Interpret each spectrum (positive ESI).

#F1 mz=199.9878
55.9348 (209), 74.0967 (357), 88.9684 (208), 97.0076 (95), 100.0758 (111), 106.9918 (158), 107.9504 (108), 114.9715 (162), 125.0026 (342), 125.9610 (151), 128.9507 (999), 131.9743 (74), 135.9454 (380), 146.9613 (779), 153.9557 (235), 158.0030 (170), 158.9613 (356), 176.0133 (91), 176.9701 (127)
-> Likely inorganic or metal-containing ion. (p = 0.80). Observed at 3.5 min.

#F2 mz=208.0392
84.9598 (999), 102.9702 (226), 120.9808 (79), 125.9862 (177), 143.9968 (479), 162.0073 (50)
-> Probably not a sample metabolite as such: calcium adduct ion, CaC7H10N3O2+. (p = 0.80). Observed at 3.2 min.

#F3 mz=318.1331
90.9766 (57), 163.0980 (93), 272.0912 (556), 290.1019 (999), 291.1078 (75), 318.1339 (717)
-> Losses from the precursor: C2H4 to 290.1019, C2H6O to 272.0912. Main product ions: 290.1019 C15H16NO5+, 272.0912 C15H14NO4+. Ion C17H20NO5+, likely [M+H]+ of C17H19NO5; structure open. (p = 0.87). Observed at 3.5 min.

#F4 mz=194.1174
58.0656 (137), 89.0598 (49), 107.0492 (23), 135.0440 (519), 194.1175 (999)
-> Losses from the precursor: C3H9N to 135.0440. Tentatively (4-carboxyphenyl)methyl-trimethylazanium, C[N+](C)(C)Cc1ccc(C(=O)O)cc1 or a related isomer (C11H16NO2, [M]+). (p = 0.52). Observed at 3.1 min.
Ranked candidates for C11H16NO2 [M]+: (4-carboxyphenyl)methyl-trimethylazanium, C[N+](C)(C)Cc1ccc(C(=O)O)cc1: 0.34; (3-carboxyphenyl)methyl-trimethylazanium, C[N+](C)(C)Cc1cccc(C(=O)O)c1: 0.06; none of these: 0.60

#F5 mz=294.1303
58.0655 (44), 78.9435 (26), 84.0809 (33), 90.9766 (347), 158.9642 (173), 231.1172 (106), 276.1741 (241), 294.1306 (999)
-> Ion formula C13H21NNaO5+; adduct and structure open. This ion alone may not settle the call. Observed at 3.4 min.

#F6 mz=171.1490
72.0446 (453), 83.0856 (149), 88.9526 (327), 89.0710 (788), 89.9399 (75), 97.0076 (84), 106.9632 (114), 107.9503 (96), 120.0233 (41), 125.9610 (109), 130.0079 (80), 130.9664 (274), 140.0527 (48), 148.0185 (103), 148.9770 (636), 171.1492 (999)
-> Ion formula C9H19N2O+; adduct and structure open. Observed at 3.1 min.

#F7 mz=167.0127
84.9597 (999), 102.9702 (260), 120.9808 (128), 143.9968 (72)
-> Likely inorganic or metal-containing ion. (p = 0.80). Observed at 3.5 min.

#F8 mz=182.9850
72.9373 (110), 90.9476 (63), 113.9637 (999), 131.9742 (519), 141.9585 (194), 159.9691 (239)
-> Likely inorganic or metal-containing ion. (p = 0.80). Observed at 3.1 min.

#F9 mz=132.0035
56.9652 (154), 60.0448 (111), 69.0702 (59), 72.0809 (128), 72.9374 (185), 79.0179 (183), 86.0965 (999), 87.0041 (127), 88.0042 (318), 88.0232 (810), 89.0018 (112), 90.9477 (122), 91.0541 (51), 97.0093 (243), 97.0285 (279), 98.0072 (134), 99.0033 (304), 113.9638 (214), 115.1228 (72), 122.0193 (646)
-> Unknown. Observed at 3.3 min.

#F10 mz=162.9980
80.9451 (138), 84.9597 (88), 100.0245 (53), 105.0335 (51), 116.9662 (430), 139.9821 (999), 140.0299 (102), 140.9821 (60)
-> Likely inorganic or metal-containing ion. (p = 0.80). Observed at 3.4 min.

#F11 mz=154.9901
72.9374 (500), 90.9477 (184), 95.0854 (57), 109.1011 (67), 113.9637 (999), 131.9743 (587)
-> Likely inorganic or metal-containing ion. (p = 0.80). Observed at 3.2 min.

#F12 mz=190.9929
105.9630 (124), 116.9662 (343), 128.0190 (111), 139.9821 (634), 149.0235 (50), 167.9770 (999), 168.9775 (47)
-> Likely inorganic or metal-containing ion. (p = 0.80). Observed at 3.5 min.

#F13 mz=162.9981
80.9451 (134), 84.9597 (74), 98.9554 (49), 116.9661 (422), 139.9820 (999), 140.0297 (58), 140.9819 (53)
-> Likely inorganic or metal-containing ion. (p = 0.80). Observed at 3.1 min.

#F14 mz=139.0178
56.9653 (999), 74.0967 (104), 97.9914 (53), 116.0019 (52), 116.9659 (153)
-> Likely inorganic or metal-containing ion. (p = 0.80). Observed at 3.3 min.

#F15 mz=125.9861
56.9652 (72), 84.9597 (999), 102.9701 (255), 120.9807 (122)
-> Probably not a sample metabolite as such: calcium adduct ion, CaC3H4NO2+. (p = 0.65). Observed at 3.4 min.

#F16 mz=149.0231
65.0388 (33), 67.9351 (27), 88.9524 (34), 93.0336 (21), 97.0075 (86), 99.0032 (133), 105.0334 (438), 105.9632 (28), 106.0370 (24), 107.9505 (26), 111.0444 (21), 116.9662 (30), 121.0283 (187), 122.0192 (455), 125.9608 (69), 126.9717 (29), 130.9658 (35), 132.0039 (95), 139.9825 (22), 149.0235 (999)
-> Losses from the precursor: CO to 121.0283, CO2 to 105.0334. Ion formula C8H5O3+; adduct and structure open. This scan alone may not settle the call. Observed at 3.3 min.

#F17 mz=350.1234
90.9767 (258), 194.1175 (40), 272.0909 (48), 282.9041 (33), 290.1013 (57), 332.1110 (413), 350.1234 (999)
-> Losses from the precursor: C2H4O2 to 290.1013. Ion formula probably C17H20NO7+. This ion alone may not settle the call. (p = 0.87). Observed at 3.4 min.

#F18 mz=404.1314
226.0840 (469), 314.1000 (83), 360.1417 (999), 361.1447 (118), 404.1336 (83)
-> Losses from the precursor: CO2 to 360.1417. Peaks explained: 360.1417 C17H23NNaO6+, 314.1000 C15H17NNaO5+, 226.0840 C12H13NNaO2+. Ion formula probably C18H23NNaO8+. (p = 0.58). Observed at 3.1 min.

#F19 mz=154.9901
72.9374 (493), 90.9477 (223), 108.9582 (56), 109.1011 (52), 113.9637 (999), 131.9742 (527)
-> Likely inorganic or metal-containing ion. (p = 0.80). Observed at 3.5 min.

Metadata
Mass spectrometer: Q Exactive
Method: C18 RP UHPLC positive, Q Exactive
Material: standard mix
Run type: standard
Title: Neurogerm Core buffer-stored samples.
Tags: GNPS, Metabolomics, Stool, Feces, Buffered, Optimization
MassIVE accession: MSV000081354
